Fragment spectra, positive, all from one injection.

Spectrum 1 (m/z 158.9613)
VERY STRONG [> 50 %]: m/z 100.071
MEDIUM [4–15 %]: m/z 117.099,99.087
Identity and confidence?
Probably not a sample metabolite as such: iron adduct ion, FeC3H5NO3+. This scan alone may not settle the call. It comes off at 149 s.

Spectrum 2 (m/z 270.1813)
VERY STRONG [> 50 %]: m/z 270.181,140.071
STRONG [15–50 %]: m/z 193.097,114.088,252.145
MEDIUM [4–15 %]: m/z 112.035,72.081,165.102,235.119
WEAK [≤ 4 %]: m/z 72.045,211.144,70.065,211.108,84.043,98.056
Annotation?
Tentative composition C13H24N3O3+. This ion alone may not settle the call. It comes off at 150 s.
Peak assignments: m/z 270.181 C13H24N3O3+ (precursor); m/z 252.145 C13H20N2O3+•; m/z 211.144 C11H19N2O2+ loss of C2H5NO; m/z 211.108 C10H15N2O3+ loss of C3H9N; m/z 193.097 C10H13N2O2+ loss of C3H11NO; m/z 165.102 C9H13N2O+; m/z 140.071 C7H10NO2+; m/z 84.043 C4H6NO+; m/z 72.081 C4H10N+; m/z 72.045 C3H6NO+; m/z 70.065 C4H8N+

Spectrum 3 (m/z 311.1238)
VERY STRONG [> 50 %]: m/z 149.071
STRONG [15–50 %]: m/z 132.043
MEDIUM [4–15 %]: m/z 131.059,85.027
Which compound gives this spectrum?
Likely formula C14H18N2O6 ([M+H]+, ion C14H19N2O6+). It comes off at 151 s.
Peak assignments: m/z 149.071 C8H9N2O+; m/z 132.043 C8H6NO+; m/z 131.059 C8H7N2+; m/z 85.027 C4H5O2+

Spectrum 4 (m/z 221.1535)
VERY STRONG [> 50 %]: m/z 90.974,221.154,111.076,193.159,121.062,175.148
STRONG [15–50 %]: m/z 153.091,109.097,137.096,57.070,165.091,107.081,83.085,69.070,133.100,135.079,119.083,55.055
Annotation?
Likely formula C14H20O2 ([M+H]+, ion C14H21O2+). It comes off at 151 s.
Chance of each structure for C14H20O2 [M+H]+: 2,6-Di-tert-butyl-1,4-benzoquinone, CC(C)(C)C1=CC(=O)C=C(C(C)(C)C)C1=O, p=0.22; 3,5-Di-tert-butyl-o-benzoquinone, CC(C)(C)C1=CC(=O)C(=O)C(C(C)(C)C)=C1, p=0.07; CC(C)(C)C1=CC(=O)C(C(C)(C)C)=CC1=O, p=0.05; not listed, p=0.66
Peak assignments: m/z 221.154 C14H21O2+ (precursor); m/z 193.159 C13H21O+ loss of CO; m/z 175.148 C13H19+ loss of CH2O2; m/z 165.091 C10H13O2+ loss of C4H8; m/z 153.091 C9H13O2+ loss of C5H8; m/z 137.096 C9H13O+ loss of C5H8O; m/z 135.079 C9H11O+ loss of C5H10O; m/z 133.100 C10H13+ loss of C4H8O2; m/z 83.085 C6H11+; m/z 69.070 C5H9+; m/z 57.070 C4H9+; m/z 55.055 C4H7+

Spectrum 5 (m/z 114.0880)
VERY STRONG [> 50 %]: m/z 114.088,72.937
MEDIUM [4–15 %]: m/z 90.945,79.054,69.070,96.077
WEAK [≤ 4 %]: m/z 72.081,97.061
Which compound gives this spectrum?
Mass differences fit H2O to 96.077. No confident formula. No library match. It comes off at 152 s.

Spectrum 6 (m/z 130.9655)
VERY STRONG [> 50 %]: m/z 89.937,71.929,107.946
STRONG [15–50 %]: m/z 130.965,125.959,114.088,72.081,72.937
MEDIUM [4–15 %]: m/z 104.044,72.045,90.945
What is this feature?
Reads as inorganic or metal-containing ion. It comes off at 152 s.

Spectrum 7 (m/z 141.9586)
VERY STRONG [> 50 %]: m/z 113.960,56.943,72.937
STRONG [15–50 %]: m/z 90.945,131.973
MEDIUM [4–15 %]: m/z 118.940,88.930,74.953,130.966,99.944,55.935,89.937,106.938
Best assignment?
Reads as inorganic or metal-containing ion. It comes off at 153 s.

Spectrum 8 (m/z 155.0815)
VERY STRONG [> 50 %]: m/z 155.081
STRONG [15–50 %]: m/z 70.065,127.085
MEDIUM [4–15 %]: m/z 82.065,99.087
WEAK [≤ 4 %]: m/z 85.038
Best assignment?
[M+H]+ of C7H10N2O2; probably Cyclo-prolylglycine, O=C1NCC(=O)N2CCCC12 or a near isomer. Likely class: Carboxylic acids and derivatives. This scan alone may not settle the call. It comes off at 153 s.
Chance of each structure for C7H10N2O2 [M+H]+: Cyclo-prolylglycine, O=C1NCC(=O)N2CCCC12, p=0.84; not listed, p=0.16
Peak assignments: m/z 155.081 C7H11N2O2+ (precursor); m/z 85.038 C3H5N2O+ loss of C4H6O; m/z 82.065 C5H8N+ loss of C2H3NO2; m/z 70.065 C4H8N+ loss of C3H3NO2

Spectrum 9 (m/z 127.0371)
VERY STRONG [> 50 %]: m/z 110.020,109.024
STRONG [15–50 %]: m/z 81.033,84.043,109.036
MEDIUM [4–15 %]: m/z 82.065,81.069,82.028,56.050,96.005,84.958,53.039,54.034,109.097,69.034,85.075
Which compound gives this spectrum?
Fragments with one fitting formula: 82.028 C4H4NO+, 81.033 C5H5O+. No confident formula. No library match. It comes off at 153 s.

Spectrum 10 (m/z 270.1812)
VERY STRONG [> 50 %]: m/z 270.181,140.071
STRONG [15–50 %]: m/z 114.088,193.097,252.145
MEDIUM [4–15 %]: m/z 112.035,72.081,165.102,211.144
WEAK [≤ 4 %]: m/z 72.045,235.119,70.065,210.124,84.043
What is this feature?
Tentative composition C13H24N3O3+. This ion alone may not settle the call. It comes off at 154 s.
Peak assignments: m/z 270.181 C13H24N3O3+ (precursor); m/z 252.145 C13H20N2O3+•; m/z 211.144 C11H19N2O2+ loss of C2H5NO; m/z 210.124 C10H16N3O2+ loss of C3H8O; m/z 193.097 C10H13N2O2+ loss of C3H11NO; m/z 165.102 C9H13N2O+; m/z 140.071 C7H10NO2+; m/z 84.043 C4H6NO+; m/z 72.081 C4H10N+; m/z 72.045 C3H6NO+; m/z 70.065 C4H8N+

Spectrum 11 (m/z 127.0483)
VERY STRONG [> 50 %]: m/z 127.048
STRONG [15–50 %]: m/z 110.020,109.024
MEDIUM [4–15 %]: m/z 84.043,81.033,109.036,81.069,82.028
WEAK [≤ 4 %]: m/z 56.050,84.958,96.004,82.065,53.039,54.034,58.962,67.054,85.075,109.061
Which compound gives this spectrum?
Mass differences fit HNCO to 84.043. Fragments with one fitting formula: 82.028 C4H4NO+, 81.033 C5H5O+. No confident formula. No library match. It comes off at 154 s.

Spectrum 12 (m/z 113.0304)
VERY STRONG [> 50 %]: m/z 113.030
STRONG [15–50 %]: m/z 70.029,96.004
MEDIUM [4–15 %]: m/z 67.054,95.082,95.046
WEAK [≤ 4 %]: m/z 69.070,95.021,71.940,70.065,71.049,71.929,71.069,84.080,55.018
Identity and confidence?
Mass differences fit NH3 to 96.004. Fragments with one fitting formula: 67.054 C5H7+. No confident formula. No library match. It comes off at 154 s.

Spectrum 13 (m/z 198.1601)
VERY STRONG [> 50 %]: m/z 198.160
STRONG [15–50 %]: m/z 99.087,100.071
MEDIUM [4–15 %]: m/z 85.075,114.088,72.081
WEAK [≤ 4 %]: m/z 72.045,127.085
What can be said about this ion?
Tentative composition C10H20N3O+. This ion alone may not settle the call. It comes off at 155 s.

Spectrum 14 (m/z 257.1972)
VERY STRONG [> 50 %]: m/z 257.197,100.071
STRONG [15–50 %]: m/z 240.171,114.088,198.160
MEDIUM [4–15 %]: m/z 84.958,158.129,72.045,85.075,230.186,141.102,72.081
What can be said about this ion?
Tentative composition C12H25N4O2+. It comes off at 156 s.

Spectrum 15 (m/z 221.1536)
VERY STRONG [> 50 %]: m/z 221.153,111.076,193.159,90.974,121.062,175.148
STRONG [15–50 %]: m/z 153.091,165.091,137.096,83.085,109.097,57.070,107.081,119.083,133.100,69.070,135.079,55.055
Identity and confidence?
Likely formula C14H20O2 ([M+H]+, ion C14H21O2+). It comes off at 156 s.
Chance of each structure for C14H20O2 [M+H]+: 2,6-Di-tert-butyl-1,4-benzoquinone, CC(C)(C)C1=CC(=O)C=C(C(C)(C)C)C1=O, p=0.22; 3,5-Di-tert-butyl-o-benzoquinone, CC(C)(C)C1=CC(=O)C(=O)C(C(C)(C)C)=C1, p=0.07; CC(C)(C)C1=CC(=O)C(C(C)(C)C)=CC1=O, p=0.05; not listed, p=0.66
Peak assignments: m/z 221.153 C14H21O2+ (precursor); m/z 193.159 C13H21O+ loss of CO; m/z 175.148 C13H19+ loss of CH2O2; m/z 165.091 C10H13O2+ loss of C4H8; m/z 153.091 C9H13O2+ loss of C5H8; m/z 137.096 C9H13O+ loss of C5H8O; m/z 135.079 C9H11O+ loss of C5H10O; m/z 133.100 C10H13+ loss of C4H8O2; m/z 83.085 C6H11+; m/z 69.070 C5H9+; m/z 57.070 C4H9+; m/z 55.055 C4H7+

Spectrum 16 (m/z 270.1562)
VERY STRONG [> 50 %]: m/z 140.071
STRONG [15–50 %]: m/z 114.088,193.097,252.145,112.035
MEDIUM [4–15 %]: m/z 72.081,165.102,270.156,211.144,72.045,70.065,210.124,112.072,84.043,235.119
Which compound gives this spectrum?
Likely formula C11H19N5O3 ([M+H]+, ion C11H20N5O3+). It comes off at 156 s.
Chance of each structure for C11H19N5O3 [M+H]+: N=C(N)NCCCC1NC(=O)C2(O)CCCN2C1=O (in silico), p=0.10; not listed, p=0.90
Peak assignments: m/z 270.156 C11H20N5O3+ (precursor); m/z 252.145 C11H18N5O2+ loss of H2O; m/z 235.119 C11H15N4O2+ loss of H2O + NH3; m/z 210.124 C10H16N3O2+ loss of CH4N2O; m/z 193.097 C10H13N2O2+ loss of CH7N3O; m/z 165.102 C9H13N2O+; m/z 140.071 C7H10NO2+; m/z 72.081 C4H10N+; m/z 72.045 C3H6NO+; m/z 70.065 C4H8N+

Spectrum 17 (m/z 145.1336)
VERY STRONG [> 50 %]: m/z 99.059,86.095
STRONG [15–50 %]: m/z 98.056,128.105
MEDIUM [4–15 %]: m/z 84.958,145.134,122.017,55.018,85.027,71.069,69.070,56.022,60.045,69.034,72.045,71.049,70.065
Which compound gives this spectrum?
Tentative composition C7H17N2O+. Much of the strong signal is not assigned to this ion. It comes off at 156 s.

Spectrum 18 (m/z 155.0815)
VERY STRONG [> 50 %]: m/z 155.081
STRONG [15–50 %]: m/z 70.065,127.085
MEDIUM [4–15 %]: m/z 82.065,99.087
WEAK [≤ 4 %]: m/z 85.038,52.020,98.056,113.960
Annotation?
[M+H]+ of C7H10N2O2; probably Cyclo-prolylglycine, O=C1NCC(=O)N2CCCC12 or a near isomer. This scan alone may not settle the call. It comes off at 157 s.
Chance of each structure for C7H10N2O2 [M+H]+: Cyclo-prolylglycine, O=C1NCC(=O)N2CCCC12, p=0.84; not listed, p=0.16
Peak assignments: m/z 155.081 C7H11N2O2+ (precursor); m/z 85.038 C3H5N2O+ loss of C4H6O; m/z 82.065 C5H8N+ loss of C2H3NO2; m/z 70.065 C4H8N+ loss of C3H3NO2

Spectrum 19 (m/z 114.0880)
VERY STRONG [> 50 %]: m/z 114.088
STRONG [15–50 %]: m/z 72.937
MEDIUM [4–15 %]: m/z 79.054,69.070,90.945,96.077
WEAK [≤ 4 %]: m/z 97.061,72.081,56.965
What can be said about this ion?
Mass differences fit H2O to 96.077. No confident formula. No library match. It comes off at 157 s.

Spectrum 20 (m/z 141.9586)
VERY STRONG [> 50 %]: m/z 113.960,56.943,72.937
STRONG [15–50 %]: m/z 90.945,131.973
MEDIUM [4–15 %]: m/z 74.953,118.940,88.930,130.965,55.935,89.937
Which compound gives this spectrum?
Reads as inorganic or metal-containing ion. It comes off at 157 s.

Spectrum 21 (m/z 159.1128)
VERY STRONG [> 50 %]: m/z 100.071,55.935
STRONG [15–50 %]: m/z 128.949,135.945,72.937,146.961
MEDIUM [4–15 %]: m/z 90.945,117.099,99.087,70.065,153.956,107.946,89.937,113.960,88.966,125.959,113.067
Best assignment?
Likely formula C7H14N2O2 ([M+H]+, ion C7H15N2O2+). Much of the strong signal is not assigned to this ion. It comes off at 157 s.

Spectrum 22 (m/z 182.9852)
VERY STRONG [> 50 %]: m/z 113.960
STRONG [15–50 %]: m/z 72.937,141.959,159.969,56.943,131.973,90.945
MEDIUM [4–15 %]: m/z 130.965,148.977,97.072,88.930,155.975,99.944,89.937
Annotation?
Reads as inorganic or metal-containing ion. It comes off at 157 s.

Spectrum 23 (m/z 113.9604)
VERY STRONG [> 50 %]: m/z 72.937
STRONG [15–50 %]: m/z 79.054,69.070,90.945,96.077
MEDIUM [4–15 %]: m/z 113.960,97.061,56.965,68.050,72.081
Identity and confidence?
No confident formula. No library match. It comes off at 158 s.

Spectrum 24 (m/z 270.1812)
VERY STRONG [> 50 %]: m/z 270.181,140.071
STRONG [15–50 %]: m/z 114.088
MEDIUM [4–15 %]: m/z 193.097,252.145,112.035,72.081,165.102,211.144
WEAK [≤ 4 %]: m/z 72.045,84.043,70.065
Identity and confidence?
Fragments with one fitting formula: 72.081 C4H10N+, 72.045 C3H6NO+. No confident formula. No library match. It comes off at 158 s.

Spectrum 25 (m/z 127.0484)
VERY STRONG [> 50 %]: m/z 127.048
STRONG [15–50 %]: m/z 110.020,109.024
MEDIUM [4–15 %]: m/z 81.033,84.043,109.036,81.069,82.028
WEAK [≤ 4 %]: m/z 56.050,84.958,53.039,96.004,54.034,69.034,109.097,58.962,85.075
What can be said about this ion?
Mass differences fit HNCO to 84.043. Fragments with one fitting formula: 82.028 C4H4NO+, 81.033 C5H5O+. No confident formula. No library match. It comes off at 158 s.

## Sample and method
Organism or sample type: Caenorhabditis elegans
Instrument: Q Exactive HF
Genotype: cest-33 mutant
Method: positive ion mode
Material: spent medium (exo-metabolome)
Title: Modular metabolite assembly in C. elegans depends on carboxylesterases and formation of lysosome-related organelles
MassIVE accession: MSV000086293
